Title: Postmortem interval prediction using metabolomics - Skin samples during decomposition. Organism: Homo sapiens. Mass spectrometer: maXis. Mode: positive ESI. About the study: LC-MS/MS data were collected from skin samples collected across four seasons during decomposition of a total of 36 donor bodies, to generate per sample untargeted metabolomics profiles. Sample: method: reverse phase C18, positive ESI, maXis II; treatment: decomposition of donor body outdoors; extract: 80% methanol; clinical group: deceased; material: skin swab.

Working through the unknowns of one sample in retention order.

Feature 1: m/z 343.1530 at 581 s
pk 307.073 6 / pk 295.044 13 / pk 164.062 17 / pk 163.075 100 <C10H11O2+> / pk 131.117 6
ID: Likely formula C20H22O5 ([M+H]+, ion C20H23O5+).
Ranked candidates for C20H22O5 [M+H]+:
  Di(propylene glycol) dibenzoate, CC(COCC(C)OC(=O)c1ccccc1)OC(=O)c1ccccc1 (0.42)
  none of these (0.58)

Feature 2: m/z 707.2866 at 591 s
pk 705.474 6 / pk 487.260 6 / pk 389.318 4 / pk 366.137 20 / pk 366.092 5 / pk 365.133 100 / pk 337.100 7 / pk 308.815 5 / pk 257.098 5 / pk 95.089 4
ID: Not annotated.

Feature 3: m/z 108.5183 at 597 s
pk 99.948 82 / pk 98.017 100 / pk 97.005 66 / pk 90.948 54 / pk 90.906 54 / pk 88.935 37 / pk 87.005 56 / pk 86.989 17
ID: Likely inorganic or metal-containing ion. This scan alone may not settle the call.
